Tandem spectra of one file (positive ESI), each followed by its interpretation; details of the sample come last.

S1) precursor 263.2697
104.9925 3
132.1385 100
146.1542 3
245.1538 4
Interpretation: Tentative composition C14H35N2O2+. Confidence 0.74. Retention 16.7 min.
Fragment ions: 132.1385 = C7H18NO+

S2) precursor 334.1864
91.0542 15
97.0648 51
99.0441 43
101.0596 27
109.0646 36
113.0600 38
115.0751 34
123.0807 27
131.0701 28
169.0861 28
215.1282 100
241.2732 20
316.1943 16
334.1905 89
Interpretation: Tentative composition C15H28NO7+. The call may need more than this one scan. Confidence 0.82. Retention 16.7 min.
Fragment ions: 91.0542 = C7H7+ | 97.0648 = C6H9O+ | 99.0441 = C5H7O2+ | 101.0596 = C5H9O2+ | 109.0646 = C7H9O+ | 113.0600 = C6H9O2+ | 115.0751 = C6H11O2+ | 123.0807 = C8H11O+ | 131.0701 = C6H11O3+ | 169.0861 = C9H13O3+ | 215.1282 = C11H19O4+

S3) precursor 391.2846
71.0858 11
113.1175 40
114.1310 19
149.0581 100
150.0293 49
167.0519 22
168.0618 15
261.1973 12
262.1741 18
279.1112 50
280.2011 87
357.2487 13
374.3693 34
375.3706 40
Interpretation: Tentative composition C24H39O4+. Much of the strong signal is not assigned to this ion. Retention 16.8 min.

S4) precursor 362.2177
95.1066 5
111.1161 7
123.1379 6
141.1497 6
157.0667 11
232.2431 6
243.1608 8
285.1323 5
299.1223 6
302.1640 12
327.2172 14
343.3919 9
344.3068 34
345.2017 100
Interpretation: The ion is C17H32NO7+. A better scan would help confirm this. Retention 16.8 min.

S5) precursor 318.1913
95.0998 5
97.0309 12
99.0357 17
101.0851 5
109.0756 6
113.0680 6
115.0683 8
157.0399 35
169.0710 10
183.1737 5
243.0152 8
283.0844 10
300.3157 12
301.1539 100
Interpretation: The ion is C15H28NO6+. A better scan would help confirm this. Retention 16.8 min.

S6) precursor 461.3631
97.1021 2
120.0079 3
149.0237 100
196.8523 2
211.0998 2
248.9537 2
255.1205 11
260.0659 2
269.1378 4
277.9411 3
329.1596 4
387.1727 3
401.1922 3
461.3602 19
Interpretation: Ion C29H49O4+, likely [M+H]+ of C29H48O4; structure open. A better scan would help confirm this. Confidence 0.86. Retention 16.8 min.
Chance of each structure for C29H48O4 [M+H]+: 0.13 1-O-decyl 2-O-undecyl benzene-1,2-dicarboxylate, CCCCCCCCCCCOC(=O)c1ccccc1C(=O)OCCCCCCCCCC | 0.08 2-henicosoxycarbonylbenzoic acid, CCCCCCCCCCCCCCCCCCCCCOC(=O)c1ccccc1C(=O)O | 0.79 other
Fragment ions: 149.0237 = C8H5O3+ | 461.3602 = precursor

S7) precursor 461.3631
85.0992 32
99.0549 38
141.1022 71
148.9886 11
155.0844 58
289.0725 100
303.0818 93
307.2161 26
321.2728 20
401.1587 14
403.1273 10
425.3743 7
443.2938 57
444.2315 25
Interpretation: Tentative composition C29H49O4+. A better scan would help confirm this. Much of the strong signal is not assigned to this ion. Retention 16.8 min.

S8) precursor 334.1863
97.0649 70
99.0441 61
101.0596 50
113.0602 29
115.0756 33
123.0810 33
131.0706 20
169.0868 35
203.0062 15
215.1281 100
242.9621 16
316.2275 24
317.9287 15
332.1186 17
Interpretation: Tentative composition C15H28NO7+. The call may need more than this one scan. Confidence 0.82. Retention 17.0 min.
Fragment ions: 97.0649 = C6H9O+ | 99.0441 = C5H7O2+ | 101.0596 = C5H9O2+ | 113.0602 = C6H9O2+ | 115.0756 = C6H11O2+ | 123.0810 = C8H11O+ | 131.0706 = C6H11O3+ | 169.0868 = C9H13O3+ | 215.1281 = C11H19O4+

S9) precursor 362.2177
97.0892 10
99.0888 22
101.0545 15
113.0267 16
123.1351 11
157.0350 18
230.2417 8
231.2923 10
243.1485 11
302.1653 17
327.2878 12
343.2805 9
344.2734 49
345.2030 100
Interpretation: The ion is C17H32NO7+. A better scan would help confirm this. Retention 17.1 min.

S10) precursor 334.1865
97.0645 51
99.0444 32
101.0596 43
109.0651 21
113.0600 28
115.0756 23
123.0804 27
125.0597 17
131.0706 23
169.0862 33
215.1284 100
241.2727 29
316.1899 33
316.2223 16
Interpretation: Tentative composition C15H28NO7+. The call may need more than this one scan. Confidence 0.82. Retention 17.1 min.
Fragment ions: 97.0645 = C6H9O+ | 99.0444 = C5H7O2+ | 101.0596 = C5H9O2+ | 109.0651 = C7H9O+ | 113.0600 = C6H9O2+ | 115.0756 = C6H11O2+ | 123.0804 = C8H11O+ | 125.0597 = C7H9O2+ | 131.0706 = C6H11O3+ | 169.0862 = C9H13O3+ | 215.1284 = C11H19O4+

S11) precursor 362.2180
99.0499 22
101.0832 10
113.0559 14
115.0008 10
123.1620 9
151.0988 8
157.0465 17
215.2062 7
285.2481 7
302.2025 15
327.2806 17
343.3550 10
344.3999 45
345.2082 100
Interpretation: The ion is C17H32NO7+. A better scan would help confirm this. Retention 17.2 min.

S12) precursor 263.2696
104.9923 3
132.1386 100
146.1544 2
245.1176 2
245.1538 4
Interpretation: Tentative composition C14H35N2O2+. Confidence 0.74. Retention 17.2 min.
Fragment ions: 132.1386 = C7H18NO+

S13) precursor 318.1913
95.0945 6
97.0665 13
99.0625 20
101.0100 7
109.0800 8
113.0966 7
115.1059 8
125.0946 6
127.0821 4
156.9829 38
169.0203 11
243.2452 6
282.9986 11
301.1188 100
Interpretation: The ion is C15H28NO6+. A better scan would help confirm this. Much of the strong signal is not assigned to this ion. Retention 17.2 min.

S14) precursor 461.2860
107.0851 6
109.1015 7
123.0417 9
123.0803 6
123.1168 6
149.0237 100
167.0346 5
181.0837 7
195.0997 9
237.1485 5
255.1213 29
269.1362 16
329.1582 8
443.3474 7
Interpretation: Small ions: 123.1168 C9H15+, 123.0803 C8H11O+, 109.1015 C8H13+, 107.0851 C8H11+. Retention 17.2 min.

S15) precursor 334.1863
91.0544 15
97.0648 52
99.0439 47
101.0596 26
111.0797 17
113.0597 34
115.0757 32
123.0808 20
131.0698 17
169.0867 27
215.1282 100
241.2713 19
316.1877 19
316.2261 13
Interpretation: Tentative composition C15H28NO7+. The call may need more than this one scan. Confidence 0.82. Retention 17.3 min.
Fragment ions: 91.0544 = C7H7+ | 97.0648 = C6H9O+ | 99.0439 = C5H7O2+ | 101.0596 = C5H9O2+ | 111.0797 = C7H11O+ | 113.0597 = C6H9O2+ | 115.0757 = C6H11O2+ | 123.0808 = C8H11O+ | 131.0698 = C6H11O3+ | 169.0867 = C9H13O3+ | 215.1282 = C11H19O4+

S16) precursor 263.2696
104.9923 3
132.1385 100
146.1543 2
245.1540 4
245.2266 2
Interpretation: Tentative composition C14H35N2O2+. Confidence 0.74. Retention 17.4 min.
Fragment ions: 132.1385 = C7H18NO+

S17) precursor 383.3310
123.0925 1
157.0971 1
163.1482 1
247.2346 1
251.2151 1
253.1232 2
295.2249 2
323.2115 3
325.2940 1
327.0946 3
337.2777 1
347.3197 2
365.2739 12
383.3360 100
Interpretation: Small ions: 163.1482 C12H19+, 157.0971 C7H13N2O2+. Retention 17.4 min.

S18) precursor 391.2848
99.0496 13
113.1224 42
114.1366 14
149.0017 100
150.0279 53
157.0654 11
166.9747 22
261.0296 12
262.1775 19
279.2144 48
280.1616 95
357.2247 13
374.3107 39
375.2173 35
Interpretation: Tentative composition C24H39O4+. Much of the strong signal is not assigned to this ion. Retention 17.5 min.

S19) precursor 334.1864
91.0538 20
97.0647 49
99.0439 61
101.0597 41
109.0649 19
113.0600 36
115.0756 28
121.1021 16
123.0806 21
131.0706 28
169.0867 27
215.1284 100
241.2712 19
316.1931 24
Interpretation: Tentative composition C15H28NO7+. The call may need more than this one scan. Confidence 0.82. Retention 17.5 min.
Fragment ions: 91.0538 = C7H7+ | 97.0647 = C6H9O+ | 99.0439 = C5H7O2+ | 101.0597 = C5H9O2+ | 109.0649 = C7H9O+ | 113.0600 = C6H9O2+ | 115.0756 = C6H11O2+ | 121.1021 = C9H13+ | 123.0806 = C8H11O+ | 131.0706 = C6H11O3+ | 169.0867 = C9H13O3+ | 215.1284 = C11H19O4+

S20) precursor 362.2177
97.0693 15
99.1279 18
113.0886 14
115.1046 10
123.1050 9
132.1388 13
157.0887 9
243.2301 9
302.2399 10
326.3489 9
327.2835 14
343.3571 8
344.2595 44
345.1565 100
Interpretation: The ion is C17H32NO7+. A better scan would help confirm this. Retention 17.5 min.

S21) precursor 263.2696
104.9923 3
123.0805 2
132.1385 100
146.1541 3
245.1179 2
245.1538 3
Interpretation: Tentative composition C14H35N2O2+. Confidence 0.74. Retention 17.5 min.
Fragment ions: 132.1385 = C7H18NO+

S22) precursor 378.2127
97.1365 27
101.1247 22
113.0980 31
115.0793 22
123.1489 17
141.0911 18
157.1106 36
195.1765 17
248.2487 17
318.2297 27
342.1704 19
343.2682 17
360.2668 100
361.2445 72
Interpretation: Tentative composition C17H32NO8+. A better scan would help confirm this. Retention 17.6 min.

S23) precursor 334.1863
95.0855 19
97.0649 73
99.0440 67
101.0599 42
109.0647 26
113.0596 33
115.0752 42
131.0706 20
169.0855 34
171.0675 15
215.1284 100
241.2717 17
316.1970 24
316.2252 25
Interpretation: Tentative composition C15H28NO7+. The call may need more than this one scan. Confidence 0.82. Retention 17.7 min.
Fragment ions: 95.0855 = C7H11+ | 97.0649 = C6H9O+ | 99.0440 = C5H7O2+ | 101.0599 = C5H9O2+ | 109.0647 = C7H9O+ | 113.0596 = C6H9O2+ | 115.0752 = C6H11O2+ | 131.0706 = C6H11O3+ | 169.0855 = C9H13O3+ | 171.0675 = C11H9NO+• | 215.1284 = C11H19O4+

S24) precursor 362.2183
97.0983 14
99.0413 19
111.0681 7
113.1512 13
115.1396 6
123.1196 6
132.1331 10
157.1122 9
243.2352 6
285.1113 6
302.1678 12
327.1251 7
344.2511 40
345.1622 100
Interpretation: The ion is C17H32NO7+. A better scan would help confirm this. Retention 17.7 min.

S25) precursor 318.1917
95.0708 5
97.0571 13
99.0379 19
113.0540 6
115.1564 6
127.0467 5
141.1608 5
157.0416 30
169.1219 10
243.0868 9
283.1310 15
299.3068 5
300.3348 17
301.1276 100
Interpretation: The ion is C15H28NO6+. A better scan would help confirm this. Much of the strong signal is not assigned to this ion. Retention 17.7 min.

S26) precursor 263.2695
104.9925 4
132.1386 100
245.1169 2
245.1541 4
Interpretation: Tentative composition C14H35N2O2+. Confidence 0.74. Retention 17.7 min.
Fragment ions: 132.1386 = C7H18NO+

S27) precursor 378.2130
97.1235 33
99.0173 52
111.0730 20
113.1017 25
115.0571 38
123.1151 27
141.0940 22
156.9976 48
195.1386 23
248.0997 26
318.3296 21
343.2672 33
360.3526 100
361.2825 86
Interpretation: Tentative composition C17H32NO8+. A better scan would help confirm this. Retention 17.7 min.

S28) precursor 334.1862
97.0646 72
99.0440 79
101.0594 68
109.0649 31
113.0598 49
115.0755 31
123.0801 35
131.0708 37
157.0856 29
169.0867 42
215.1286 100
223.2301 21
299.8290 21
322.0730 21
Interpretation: Tentative composition C15H28NO7+. The call may need more than this one scan. Confidence 0.82. Retention 17.8 min.
Fragment ions: 97.0646 = C6H9O+ | 99.0440 = C5H7O2+ | 101.0594 = C5H9O2+ | 109.0649 = C7H9O+ | 113.0598 = C6H9O2+ | 115.0755 = C6H11O2+ | 123.0801 = C8H11O+ | 131.0708 = C6H11O3+ | 157.0856 = C8H13O3+ | 169.0867 = C9H13O3+ | 215.1286 = C11H19O4+

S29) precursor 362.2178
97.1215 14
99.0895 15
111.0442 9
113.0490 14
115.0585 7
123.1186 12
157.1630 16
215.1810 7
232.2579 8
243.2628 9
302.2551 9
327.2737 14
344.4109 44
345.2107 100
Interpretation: The ion is C17H32NO7+. A better scan would help confirm this. Retention 17.9 min.

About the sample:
Acquired on: LTQ Velos ETD
Study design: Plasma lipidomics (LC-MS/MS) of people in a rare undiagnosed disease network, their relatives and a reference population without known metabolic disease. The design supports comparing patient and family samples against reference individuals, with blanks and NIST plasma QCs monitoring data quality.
Method: LC-MS/MS lipidomics positive mode
Run type: blank
Data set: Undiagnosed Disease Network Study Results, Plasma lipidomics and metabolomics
